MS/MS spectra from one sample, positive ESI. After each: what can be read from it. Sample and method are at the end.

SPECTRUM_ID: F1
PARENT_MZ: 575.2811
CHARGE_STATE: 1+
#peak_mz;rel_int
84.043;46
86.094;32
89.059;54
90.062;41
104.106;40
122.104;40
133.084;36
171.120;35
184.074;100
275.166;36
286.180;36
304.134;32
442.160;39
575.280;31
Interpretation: By mass alone: 89.059 C4H9O2+. Often a marker: 89.059 (polyethylene glycol unit); isomers are possible. No confident formula. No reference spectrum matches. RT = 1.7 min

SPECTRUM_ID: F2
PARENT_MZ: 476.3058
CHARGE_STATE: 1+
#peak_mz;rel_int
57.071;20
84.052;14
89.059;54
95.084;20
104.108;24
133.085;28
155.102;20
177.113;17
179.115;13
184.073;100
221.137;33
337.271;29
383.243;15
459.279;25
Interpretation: Losses from the precursor: NH3 to 459.279. By mass alone: 104.108 C5H14NO+, 89.059 C4H9O2+. Often a marker: 104.108 (choline), 89.059 (polyethylene glycol unit); isomers are possible. No confident formula. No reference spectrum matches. RT = 1.7 min

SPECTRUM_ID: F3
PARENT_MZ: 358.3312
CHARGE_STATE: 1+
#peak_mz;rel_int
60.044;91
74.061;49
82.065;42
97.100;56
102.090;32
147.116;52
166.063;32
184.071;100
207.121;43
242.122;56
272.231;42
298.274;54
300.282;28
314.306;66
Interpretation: By mass alone: 147.116 C11H15+, 97.100 C7H13+, 82.065 C5H8N+, 74.061 C3H8NO+, 60.044 C2H6NO+. No confident formula. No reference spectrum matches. RT = 2.0 min

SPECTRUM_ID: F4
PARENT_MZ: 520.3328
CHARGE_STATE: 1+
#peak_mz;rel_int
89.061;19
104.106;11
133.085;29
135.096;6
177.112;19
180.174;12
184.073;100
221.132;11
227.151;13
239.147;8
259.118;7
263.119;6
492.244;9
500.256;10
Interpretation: By mass alone: 104.106 C5H14NO+, 89.061 C4H9O2+. Often a marker: 89.061 (polyethylene glycol unit); isomers are possible. No confident formula. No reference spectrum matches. RT = 1.8 min

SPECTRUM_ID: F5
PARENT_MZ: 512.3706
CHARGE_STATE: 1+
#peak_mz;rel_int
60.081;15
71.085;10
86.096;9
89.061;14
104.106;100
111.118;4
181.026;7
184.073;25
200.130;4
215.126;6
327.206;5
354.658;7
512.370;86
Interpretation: C25H55NO7P+; most likely C25H54NO7P as [M+H]+. No structure assigned. Likely class: Glycerophospholipids. Confidence 0.74. RT = 2.2 min.
Possible structures for C25H54NO7P [M+H]+ (probability): 1-O-(2-methoxyhexadecyl)-glycerol-3-phosphocholine, CCCCCCCCCCCCCCC(COCC(O)COP(=O)([O-])OCC[N+](C)(C)C)OC: 0.24; CCCCCCCCCCCCCCC(O)COCC(COP(=O)([O-])OCC[N+](C)(C)C)OC: 0.05; not listed: 0.71
Fragment ions: 60.081 = C3H10N+; 71.085 = C5H11+; 86.096 = C5H12N+; 104.106 = C5H14NO+; 181.026 = C5H10O5P+; 512.370 = precursor

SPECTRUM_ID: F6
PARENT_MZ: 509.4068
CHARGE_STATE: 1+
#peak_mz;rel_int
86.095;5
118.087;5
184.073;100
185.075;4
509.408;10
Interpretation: Best ion formula, uncertain: C26H58N2O5P+. Another ion of the same compound would help confirm this. Confidence 0.60. RT = 1.9 min

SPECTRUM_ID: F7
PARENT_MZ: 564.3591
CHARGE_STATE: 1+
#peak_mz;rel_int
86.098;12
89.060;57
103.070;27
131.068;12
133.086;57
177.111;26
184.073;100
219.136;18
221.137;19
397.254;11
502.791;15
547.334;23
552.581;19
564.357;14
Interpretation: Losses from the precursor: NH3 to 547.334. By mass alone: 133.086 C6H13O3+, 89.060 C4H9O2+. Often a marker: 133.086 (polyethylene glycol unit), 89.060 (polyethylene glycol unit); isomers are possible. No confident formula. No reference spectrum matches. RT = 2.3 min

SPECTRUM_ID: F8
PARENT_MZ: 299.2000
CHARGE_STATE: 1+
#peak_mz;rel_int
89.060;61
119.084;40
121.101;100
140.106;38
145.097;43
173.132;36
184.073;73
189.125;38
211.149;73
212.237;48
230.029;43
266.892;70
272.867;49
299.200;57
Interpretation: By mass alone: 173.132 C13H17+, 121.101 C9H13+, 89.060 C4H9O2+. Often a marker: 89.060 (polyethylene glycol unit); isomers are possible. No confident formula. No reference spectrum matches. RT = 1.7 min

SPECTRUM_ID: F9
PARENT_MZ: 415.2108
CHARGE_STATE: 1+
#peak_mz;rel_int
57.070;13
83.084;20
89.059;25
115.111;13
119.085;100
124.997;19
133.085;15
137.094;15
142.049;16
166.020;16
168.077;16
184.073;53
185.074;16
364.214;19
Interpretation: By mass alone: 142.049 C6H8NO3+, 119.085 C9H11+, 89.059 C4H9O2+, 57.070 C4H9+. Often a marker: 89.059 (polyethylene glycol unit); isomers are possible. No confident formula. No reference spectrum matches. RT = 1.9 min

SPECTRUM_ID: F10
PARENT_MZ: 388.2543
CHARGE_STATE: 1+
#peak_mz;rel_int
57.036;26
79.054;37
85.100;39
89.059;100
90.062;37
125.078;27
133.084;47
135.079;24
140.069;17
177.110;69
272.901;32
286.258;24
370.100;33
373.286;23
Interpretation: [M+NH4]+ of C16H34O9, probably Octaethylene glycol, OCCOCCOCCOCCOCCOCCOCCOCCO. Much of the strong signal is not assigned to this ion. RT = 2.2 min

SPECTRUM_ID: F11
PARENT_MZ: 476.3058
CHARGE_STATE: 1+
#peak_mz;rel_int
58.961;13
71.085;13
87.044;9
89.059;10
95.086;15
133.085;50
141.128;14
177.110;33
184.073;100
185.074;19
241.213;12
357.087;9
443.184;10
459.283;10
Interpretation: By mass alone: 141.128 C9H17O+, 95.086 C7H11+, 89.059 C4H9O2+, 87.044 C4H7O2+, 71.085 C5H11+. No confident formula. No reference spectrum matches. RT = 2.2 min

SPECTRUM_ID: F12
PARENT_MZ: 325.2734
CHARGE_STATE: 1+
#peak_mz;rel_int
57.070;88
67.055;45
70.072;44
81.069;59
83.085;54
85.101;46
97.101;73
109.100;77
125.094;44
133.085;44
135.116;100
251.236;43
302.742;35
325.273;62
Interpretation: Best ion formula, uncertain: C20H37O3+. Confidence 0.81. RT = 1.8 min.
Fragment ions: 57.070 = C4H9+; 67.055 = C5H7+; 83.085 = C6H11+; 85.101 = C6H13+; 97.101 = C7H13+; 109.100 = C8H13+; 135.116 = C10H15+; 251.236 = C17H31O+; 325.273 = precursor

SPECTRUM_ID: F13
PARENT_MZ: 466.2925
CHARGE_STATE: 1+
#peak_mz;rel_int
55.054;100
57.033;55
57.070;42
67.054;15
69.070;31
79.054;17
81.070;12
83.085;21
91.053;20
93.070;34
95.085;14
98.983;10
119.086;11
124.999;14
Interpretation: Best ion formula, uncertain: C22H45NO7P+. Likely class: Glycerophospholipids. Confidence 0.83. RT = 1.7 min.
Fragment ions: 55.054 = C4H7+; 57.033 = C3H5O+; 57.070 = C4H9+; 67.054 = C5H7+; 69.070 = C5H9+; 79.054 = C6H7+; 81.070 = C6H9+; 83.085 = C6H11+; 91.053 = C7H7+; 93.070 = C7H9+; 95.085 = C7H11+; 98.983 = H4O4P+; 119.086 = C9H11+; 124.999 = C2H6O4P+

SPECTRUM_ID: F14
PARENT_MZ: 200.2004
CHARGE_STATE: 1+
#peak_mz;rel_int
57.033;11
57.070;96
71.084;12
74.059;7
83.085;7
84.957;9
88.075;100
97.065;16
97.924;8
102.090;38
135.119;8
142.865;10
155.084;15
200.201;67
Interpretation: Likely Dodecanamide, CCCCCCCCCCCC(N)=O or a close isomer (C12H25NO, [M+H]+). Likely class: Fatty Acyls. Confidence 0.72. RT = 1.9 min.
Possible structures for C12H25NO [M+H]+ (probability): Dodecanamide, CCCCCCCCCCCC(N)=O: 0.72; not listed: 0.28
Fragment ions: 57.033 = C3H5O+; 57.070 = C4H9+; 74.059 = C3H8NO+; 83.085 = C6H11+; 88.075 = C4H10NO+; 97.065 = C6H9O+; 102.090 = C5H12NO+; 200.201 = precursor

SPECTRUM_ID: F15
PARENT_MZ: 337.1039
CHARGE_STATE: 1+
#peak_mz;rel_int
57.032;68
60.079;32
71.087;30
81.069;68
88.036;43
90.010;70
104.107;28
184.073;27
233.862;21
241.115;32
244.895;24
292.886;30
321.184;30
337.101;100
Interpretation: By mass alone: 104.107 C5H14NO+. Often a marker: 104.107 (choline); isomers are possible. No confident formula. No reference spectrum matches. RT = 1.8 min

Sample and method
Species: Tunicata
Instrument: 6545 Q-TOF LC/MS
Preparation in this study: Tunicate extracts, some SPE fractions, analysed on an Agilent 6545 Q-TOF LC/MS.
Method: Agilent 6545 Q-TOF LC/MS
Material: tunicate
Title: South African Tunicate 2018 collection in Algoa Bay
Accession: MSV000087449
